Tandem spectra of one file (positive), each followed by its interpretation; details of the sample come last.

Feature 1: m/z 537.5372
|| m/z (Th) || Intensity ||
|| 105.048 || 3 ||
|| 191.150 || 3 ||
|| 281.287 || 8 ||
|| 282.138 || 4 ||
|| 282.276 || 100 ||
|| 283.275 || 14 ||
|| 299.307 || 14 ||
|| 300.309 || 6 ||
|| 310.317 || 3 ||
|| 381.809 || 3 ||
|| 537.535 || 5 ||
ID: Ion formula probably C34H69N2O2+. Some main peaks are unassigned, so the spectrum may be mixed. It comes off at 606 s.

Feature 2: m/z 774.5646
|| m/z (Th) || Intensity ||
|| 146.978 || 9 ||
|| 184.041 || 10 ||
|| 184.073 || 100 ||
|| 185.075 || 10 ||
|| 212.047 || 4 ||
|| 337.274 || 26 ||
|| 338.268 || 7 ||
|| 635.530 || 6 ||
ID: Tentatively the lipid PC 34:2;O (C42H80NO9P, [M+H]+). (p = 0.62). It comes off at 517 s.
Peak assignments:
212.047 = C9H11NO3P+
337.274 = C21H37O3+
338.268 = C20H36NO3+

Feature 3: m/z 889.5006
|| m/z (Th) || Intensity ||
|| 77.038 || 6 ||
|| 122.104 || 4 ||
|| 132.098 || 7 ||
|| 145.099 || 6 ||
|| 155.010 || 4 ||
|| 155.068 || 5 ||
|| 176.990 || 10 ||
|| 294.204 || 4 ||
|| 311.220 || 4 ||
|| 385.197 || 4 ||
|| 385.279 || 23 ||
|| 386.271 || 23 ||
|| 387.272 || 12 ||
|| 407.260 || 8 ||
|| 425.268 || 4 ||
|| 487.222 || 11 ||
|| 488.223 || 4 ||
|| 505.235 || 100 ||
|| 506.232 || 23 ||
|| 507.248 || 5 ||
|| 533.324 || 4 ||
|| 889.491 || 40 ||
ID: Ion formula probably C50H75NaO10P+. Another ion of the same compound would help confirm this. (p = 0.61). It comes off at 624 s.
Peak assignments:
77.038 = C6H5+
155.068 = C6H12NaO3+
407.260 = C27H35O3+
889.491 = precursor

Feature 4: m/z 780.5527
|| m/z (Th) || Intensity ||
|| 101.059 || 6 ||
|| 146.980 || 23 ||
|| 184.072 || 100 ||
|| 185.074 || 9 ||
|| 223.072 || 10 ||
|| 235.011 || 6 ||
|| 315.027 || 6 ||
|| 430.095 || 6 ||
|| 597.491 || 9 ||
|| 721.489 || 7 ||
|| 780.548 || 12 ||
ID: C44H79NO8P+; most likely C44H78NO8P as [M+H]+. No structure assigned. Likely class: Glycerophospholipids. (p = 0.87). It comes off at 653 s.
Peak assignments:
101.059 = C5H9O2+
223.072 = C8H16O5P+
780.548 = precursor

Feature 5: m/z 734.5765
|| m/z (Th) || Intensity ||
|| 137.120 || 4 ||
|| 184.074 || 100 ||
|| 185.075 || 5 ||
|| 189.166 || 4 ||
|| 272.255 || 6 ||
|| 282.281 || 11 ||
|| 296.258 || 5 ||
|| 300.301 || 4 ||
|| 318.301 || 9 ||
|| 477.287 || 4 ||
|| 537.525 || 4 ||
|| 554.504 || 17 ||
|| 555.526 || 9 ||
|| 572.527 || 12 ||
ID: Losses from the precursor: C6H10O5 to 572.527. No formula scored well. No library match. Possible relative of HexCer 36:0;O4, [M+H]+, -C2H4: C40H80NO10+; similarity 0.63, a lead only. It comes off at 590 s.

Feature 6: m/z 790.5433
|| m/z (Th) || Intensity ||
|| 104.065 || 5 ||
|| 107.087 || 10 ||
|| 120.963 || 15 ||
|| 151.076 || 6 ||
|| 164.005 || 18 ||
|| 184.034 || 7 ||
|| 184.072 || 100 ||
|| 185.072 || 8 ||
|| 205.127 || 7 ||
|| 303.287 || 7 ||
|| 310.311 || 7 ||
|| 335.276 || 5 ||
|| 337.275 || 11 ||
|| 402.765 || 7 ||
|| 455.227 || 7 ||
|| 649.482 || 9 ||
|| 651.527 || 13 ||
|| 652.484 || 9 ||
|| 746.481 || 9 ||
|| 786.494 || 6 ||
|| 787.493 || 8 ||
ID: Ion formula probably C45H77NO8P+. A better scan would help confirm this. (p = 0.73). It comes off at 591 s.
Peak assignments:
151.076 = C9H11O2+
303.287 = C18H39O3+
310.311 = C20H40NO+
335.276 = C18H39O5+
652.484 = C41H67NO3P+

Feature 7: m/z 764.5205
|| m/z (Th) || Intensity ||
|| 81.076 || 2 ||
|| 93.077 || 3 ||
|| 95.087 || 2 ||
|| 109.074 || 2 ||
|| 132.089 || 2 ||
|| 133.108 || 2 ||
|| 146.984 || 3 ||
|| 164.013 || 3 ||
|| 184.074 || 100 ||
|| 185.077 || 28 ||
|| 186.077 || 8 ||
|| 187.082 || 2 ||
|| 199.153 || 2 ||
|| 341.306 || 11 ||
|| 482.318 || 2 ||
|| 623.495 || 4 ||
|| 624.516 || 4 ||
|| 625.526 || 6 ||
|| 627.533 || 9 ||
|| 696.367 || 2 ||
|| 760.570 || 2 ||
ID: Ion formula probably C43H75NO8P+. It comes off at 510 s.
Peak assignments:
627.533 = C41H71O4+

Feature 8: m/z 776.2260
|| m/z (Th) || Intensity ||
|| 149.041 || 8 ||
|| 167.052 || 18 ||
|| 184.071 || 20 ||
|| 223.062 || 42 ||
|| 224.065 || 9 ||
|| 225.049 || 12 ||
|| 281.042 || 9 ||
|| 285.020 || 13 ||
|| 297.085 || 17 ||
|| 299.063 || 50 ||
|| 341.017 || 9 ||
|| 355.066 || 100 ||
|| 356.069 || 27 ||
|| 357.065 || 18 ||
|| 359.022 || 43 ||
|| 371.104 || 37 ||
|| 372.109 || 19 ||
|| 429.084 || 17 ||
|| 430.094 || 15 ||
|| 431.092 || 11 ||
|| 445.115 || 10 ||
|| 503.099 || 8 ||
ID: Reads as siloxane background ion. (p = 0.95). It comes off at 612 s.

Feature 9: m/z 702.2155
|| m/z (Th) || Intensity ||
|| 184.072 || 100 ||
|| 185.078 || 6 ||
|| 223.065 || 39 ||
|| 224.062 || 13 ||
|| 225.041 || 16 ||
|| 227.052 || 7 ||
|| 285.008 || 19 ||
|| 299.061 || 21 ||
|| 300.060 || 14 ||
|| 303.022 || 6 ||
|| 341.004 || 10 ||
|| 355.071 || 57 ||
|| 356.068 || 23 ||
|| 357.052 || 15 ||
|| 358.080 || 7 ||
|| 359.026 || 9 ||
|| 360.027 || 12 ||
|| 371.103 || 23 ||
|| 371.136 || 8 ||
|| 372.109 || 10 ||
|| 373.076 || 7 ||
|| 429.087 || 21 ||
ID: Reads as siloxane background ion. (p = 0.95). It comes off at 583 s.

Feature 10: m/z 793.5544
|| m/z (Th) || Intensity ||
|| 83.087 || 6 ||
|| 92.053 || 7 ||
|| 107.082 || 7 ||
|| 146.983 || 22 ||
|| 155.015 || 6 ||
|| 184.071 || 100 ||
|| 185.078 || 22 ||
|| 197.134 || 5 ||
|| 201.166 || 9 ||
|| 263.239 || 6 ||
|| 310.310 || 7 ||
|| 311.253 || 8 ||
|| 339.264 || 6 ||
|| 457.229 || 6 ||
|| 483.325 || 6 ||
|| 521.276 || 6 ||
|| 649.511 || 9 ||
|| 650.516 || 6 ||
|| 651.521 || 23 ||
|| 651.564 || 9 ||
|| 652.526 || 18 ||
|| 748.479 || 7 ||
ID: Ion formula probably C45H79NO8P+. It comes off at 521 s.

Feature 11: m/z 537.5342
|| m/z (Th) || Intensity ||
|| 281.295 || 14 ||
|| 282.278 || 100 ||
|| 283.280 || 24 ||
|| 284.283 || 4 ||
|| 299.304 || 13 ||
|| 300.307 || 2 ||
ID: [M+H]+ of C34H68N2O2; a weak lead is N-[2-(hexadecanoylamino)ethyl]hexadecanamide, CCCCCCCCCCCCCCCC(=O)NCCNC(=O)CCCCCCCCCCCCCCC or something close to it. (p = 0.68). It comes off at 616 s.
Peak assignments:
281.295 = C18H37N2+
282.278 = C18H36NO+
299.304 = C18H39N2O+
Chance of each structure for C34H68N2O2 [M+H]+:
N-[2-(hexadecanoylamino)ethyl]hexadecanamide, CCCCCCCCCCCCCCCC(=O)NCCNC(=O)CCCCCCCCCCCCCCC 0.68
not listed 0.32

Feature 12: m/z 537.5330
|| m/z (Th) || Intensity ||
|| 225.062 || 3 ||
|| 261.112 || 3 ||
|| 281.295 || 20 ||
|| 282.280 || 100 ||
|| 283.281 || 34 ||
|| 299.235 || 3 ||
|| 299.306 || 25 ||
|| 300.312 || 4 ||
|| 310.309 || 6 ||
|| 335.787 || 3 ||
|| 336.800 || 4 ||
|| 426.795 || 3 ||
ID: [M+H]+ of C34H68N2O2; a weak lead is N-[2-(hexadecanoylamino)ethyl]hexadecanamide, CCCCCCCCCCCCCCCC(=O)NCCNC(=O)CCCCCCCCCCCCCCC or something close to it. Likely class: Fatty Acyls. (p = 0.67). It comes off at 608 s.
Peak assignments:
281.295 = C18H37N2+
282.280 = C18H36NO+
299.306 = C18H39N2O+
310.309 = C20H40NO+
Chance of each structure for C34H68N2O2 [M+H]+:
N-[2-(hexadecanoylamino)ethyl]hexadecanamide, CCCCCCCCCCCCCCCC(=O)NCCNC(=O)CCCCCCCCCCCCCCC 0.67
not listed 0.33

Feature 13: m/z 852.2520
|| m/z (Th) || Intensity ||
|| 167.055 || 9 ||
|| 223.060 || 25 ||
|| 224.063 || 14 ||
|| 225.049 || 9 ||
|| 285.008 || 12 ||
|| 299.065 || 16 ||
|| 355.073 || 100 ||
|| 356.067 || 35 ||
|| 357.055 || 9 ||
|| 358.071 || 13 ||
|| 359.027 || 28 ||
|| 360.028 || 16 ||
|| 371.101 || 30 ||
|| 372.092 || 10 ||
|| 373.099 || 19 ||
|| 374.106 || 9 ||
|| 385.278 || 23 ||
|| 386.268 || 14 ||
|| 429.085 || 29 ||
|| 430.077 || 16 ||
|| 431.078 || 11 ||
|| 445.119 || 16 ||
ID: Reads as siloxane background ion. (p = 0.95). It comes off at 646 s.

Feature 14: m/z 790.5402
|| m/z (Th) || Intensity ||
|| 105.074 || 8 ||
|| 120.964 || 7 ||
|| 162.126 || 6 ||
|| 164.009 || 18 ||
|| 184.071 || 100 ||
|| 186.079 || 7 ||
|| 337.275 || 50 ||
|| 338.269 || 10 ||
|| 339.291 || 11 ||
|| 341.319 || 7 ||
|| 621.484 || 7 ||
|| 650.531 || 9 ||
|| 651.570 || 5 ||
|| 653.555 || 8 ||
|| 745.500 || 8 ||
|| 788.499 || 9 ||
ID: Ion formula probably C45H77NO8P+. It comes off at 594 s.

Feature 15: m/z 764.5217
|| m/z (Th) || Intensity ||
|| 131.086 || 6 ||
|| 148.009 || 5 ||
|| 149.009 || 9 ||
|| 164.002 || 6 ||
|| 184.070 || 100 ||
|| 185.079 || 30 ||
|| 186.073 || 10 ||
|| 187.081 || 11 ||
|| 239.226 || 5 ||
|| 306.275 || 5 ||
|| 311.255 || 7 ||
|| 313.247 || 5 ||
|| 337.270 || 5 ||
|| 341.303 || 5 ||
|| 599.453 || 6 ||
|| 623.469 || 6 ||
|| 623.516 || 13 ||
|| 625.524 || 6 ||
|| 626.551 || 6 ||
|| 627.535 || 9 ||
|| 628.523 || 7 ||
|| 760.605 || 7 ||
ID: Ion formula probably C43H75NO8P+. It comes off at 566 s.

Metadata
MS platform: maXis
Sample metadata: method: C18 reverse phase, ESI positive, maXis Impact HD; run type: blank
Data set: Antibiotic Mice All Tissue
Keywords: Antibiotics, Bile Acids, Mice tissue
